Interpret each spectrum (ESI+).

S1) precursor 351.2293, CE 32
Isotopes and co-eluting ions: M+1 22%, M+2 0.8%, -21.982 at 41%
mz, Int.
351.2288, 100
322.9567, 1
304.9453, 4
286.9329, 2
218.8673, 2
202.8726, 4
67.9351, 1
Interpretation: Composition C22H32NaO2+; not identified further. Another ion of the same compound would help confirm this. RT = 978 s

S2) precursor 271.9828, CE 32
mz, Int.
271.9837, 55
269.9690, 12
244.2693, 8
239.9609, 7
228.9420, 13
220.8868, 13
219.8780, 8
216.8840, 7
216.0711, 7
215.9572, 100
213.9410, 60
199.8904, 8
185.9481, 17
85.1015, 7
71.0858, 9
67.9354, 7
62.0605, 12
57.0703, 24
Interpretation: Likely inorganic or metal-containing ion. Confidence 0.80. RT = 978 s

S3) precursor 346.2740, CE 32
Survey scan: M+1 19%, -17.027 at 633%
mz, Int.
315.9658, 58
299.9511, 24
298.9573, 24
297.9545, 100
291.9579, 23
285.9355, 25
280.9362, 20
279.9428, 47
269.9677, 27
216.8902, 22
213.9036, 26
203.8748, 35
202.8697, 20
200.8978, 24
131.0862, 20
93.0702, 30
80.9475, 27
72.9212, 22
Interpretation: Ion formula probably C22H36NO2+. A better scan would help confirm this. Much of the strong signal is not assigned to this ion. RT = 978 s

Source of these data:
Sample origin: Homo sapiens
Instrument: Thermo Q Exactive HF-X Orbitrap
Study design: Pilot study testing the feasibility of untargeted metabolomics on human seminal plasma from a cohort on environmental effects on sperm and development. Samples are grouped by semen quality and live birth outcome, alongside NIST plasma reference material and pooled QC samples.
Clinical group: low semen quality
Birth outcome: Not-live birth
Material: seminal plasma
Sample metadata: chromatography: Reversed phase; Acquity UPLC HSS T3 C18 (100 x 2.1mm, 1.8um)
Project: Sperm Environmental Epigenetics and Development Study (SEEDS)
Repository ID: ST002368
